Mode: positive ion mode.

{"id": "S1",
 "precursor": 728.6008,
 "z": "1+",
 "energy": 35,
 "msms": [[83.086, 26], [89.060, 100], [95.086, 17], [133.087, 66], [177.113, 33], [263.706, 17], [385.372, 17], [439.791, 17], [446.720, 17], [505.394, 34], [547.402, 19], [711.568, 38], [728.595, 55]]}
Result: Fragments with one fitting formula: 95.086 C7H11+, 89.060 C4H9O2+, 83.086 C6H11+. Often a marker: 89.060 (polyethylene glycol unit); isomers are possible. Observed at 225 s.

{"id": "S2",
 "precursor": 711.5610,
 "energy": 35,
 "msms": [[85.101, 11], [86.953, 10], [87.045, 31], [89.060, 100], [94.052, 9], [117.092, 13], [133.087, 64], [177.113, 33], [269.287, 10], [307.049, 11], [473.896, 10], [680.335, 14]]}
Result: [M+H]+ of C38H78O11; a weak lead is CCCCCCCCCCCCCCCCCCOCCOCCOCCOCCOCCOCCOCCOCCOCCOCCO or something close to it. Likely class: Organooxygen compounds. The spectrum may be mixed. Observed at 220 s.
Annotated peaks: 117.092: C6H13O2+; 87.045: C4H7O2+; 85.101: C6H13+
Chance of each structure for C38H78O11 [M+H]+: CCCCCCCCCCCCCCCCCCOCCOCCOCCOCCOCCOCCOCCOCCOCCOCCO: 39%; something else: 61%

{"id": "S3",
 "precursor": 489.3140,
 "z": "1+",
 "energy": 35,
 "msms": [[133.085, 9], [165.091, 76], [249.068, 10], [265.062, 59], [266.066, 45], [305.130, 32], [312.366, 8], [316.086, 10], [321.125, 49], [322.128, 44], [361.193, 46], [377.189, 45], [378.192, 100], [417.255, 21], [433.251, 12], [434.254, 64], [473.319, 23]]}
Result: Composition C29H46O4P+; not identified further. This scan alone may not settle the call. Observed at 241 s.

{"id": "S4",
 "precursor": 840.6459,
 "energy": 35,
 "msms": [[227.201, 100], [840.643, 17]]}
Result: Ion formula probably C48H88NO10+. Observed at 222 s.

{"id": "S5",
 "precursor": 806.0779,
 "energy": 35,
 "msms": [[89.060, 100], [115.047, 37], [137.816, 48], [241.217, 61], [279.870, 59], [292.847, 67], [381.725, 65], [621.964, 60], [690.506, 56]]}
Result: [M+K]+ of C21H36N7O16P3S; best candidate, uncertain: Coenzyme a, CC(C)(COP(=O)(O)OP(=O)(O)OCC1OC(n2cnc3c(N)ncnc32)C(O)C1OP(=O)(O)O)C(O)C(=O)NCCC(=O)NCCS. Observed at 221 s.

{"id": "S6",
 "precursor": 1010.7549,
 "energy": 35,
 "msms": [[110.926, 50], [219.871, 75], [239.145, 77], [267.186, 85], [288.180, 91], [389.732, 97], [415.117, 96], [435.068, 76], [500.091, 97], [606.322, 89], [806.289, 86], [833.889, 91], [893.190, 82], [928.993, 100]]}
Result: Ion formula probably C50H108NO18+. This ion alone may not settle the call. Observed at 224 s.

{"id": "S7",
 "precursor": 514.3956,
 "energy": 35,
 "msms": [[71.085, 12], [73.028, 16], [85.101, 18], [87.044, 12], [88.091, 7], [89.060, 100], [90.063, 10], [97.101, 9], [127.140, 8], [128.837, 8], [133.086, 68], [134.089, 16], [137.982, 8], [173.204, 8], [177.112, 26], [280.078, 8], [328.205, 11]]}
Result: [M+NH4]+ of C25H52O9; best candidate, uncertain: CCCCCCCCCOCCOCCOCCOCCOCCOCCOCCOCCO. Likely class: Organooxygen compounds. This scan alone may not settle the call. Observed at 214 s.
Annotated peaks: 177.112: C8H17O4+; 133.086: C6H13O3+; 97.101: C7H13+; 89.060: C4H9O2+; 87.044: C4H7O2+; 85.101: C6H13+; 73.028: C3H5O2+; 71.085: C5H11+
Chance of each structure for C25H52O9 [M+NH4]+: CCCCCCCCCOCCOCCOCCOCCOCCOCCOCCOCCO: 51%; something else: 49%

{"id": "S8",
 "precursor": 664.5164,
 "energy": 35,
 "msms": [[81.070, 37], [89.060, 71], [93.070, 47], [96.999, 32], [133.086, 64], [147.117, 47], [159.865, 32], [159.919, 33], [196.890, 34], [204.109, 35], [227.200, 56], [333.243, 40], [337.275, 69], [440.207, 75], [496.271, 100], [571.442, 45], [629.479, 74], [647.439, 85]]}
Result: Ion formula probably C39H70NO7+. This ion alone may not settle the call. The spectrum may be mixed. Observed at 247 s.
Annotated peaks: 629.479: C39H65O6+ loss of H2O + NH3; 337.275: C24H35N+•; 333.243: C21H33O3+; 227.200: C14H27O2+; 147.117: C11H15+; 93.070: C7H9+; 81.070: C6H9+

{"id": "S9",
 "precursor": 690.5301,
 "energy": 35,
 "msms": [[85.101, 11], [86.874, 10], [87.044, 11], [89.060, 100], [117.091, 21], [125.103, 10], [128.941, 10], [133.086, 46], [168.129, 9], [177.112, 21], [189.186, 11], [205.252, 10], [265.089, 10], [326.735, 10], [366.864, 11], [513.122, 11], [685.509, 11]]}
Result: Ion formula probably C39H73NNaO7+. This ion alone may not settle the call. The spectrum may be mixed. Observed at 214 s.
Annotated peaks: 117.091: C6H13O2+; 87.044: C4H7O2+; 85.101: C6H13+

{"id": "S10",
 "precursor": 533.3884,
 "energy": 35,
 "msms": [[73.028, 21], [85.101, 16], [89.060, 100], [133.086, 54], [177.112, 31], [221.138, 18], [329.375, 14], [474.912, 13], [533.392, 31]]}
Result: Fragments with one fitting formula: 133.086 C6H13O3+, 89.060 C4H9O2+, 85.101 C6H13+, 73.028 C3H5O2+. Often a marker: 133.086 (polyethylene glycol unit), 89.060 (polyethylene glycol unit); isomers are possible. The spectrum may be mixed. Observed at 239 s.

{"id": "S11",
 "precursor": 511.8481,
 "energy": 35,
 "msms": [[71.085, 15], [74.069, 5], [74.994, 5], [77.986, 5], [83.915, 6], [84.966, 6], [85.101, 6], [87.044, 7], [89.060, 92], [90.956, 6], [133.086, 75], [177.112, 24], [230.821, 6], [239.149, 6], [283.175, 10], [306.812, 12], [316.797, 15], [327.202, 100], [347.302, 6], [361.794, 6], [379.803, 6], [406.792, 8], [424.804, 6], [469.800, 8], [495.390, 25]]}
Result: Fragments with one fitting formula: 133.086 C6H13O3+, 89.060 C4H9O2+, 87.044 C4H7O2+, 85.101 C6H13+, 71.085 C5H11+. Often a marker: 133.086 (polyethylene glycol unit), 89.060 (polyethylene glycol unit); isomers are possible. The spectrum may be mixed. Observed at 234 s.

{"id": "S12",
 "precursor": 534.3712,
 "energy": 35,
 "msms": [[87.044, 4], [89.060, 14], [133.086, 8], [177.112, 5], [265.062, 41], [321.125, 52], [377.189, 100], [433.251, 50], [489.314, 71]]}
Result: Precursor loses C2H7N to 489.314. Tentative formulas, best first: C31H53NO4P+ 0.56. Top candidate: [M+H]+ of C31H52NO4P. Assuming C31H53NO4P+: main product ions: 489.314 C29H46O4P+, 433.251 C25H38O4P+, 377.189 C21H30O4P+, 321.125 C17H22O4P+, 265.062 C13H14O4P+. Observed at 243 s.

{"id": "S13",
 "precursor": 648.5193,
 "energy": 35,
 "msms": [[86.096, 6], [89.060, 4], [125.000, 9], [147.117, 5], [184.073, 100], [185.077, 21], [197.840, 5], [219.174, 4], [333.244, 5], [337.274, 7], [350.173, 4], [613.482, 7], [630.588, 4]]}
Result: A weak lead: SM 30:1;O2, C35H71N2O6P, [M+H]+. The selected precursor is its M+1 isotope peak. Observed at 249 s.

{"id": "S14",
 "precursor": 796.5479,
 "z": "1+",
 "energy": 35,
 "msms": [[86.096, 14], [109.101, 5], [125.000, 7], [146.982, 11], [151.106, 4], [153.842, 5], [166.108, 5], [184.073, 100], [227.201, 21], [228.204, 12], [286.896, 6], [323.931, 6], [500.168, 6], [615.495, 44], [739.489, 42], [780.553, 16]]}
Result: Ion formula probably C42H80NNaO9P+. This spectrum alone may not be enough to confirm it. Observed at 231 s.
Annotated peaks: 739.489: C39H73NaO9P+ loss of C3H7N; 227.201: C14H27O2+; 166.108: C6H16NO4+; 146.982: C2H5NaO4P+; 109.101: C8H13+; 86.096: C5H12N+

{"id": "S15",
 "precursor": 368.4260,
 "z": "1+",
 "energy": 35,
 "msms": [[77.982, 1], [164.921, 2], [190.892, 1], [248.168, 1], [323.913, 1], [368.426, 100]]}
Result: Ion formula probably C25H54N+. Observed at 245 s.

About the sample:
Organism: Homo sapiens
Mass spectrometer: Obitrap ID-X Tribrid
Study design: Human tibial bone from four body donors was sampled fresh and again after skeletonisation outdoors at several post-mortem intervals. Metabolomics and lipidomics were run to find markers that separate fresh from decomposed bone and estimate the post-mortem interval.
Run details: method: reversed-phase C18, positive ESI, lipidomics; time: 2-10 days (fresh, pre-placement); material: tibial bone; decomposition stage: Fresh; clinical group: deceased body donor
Dataset: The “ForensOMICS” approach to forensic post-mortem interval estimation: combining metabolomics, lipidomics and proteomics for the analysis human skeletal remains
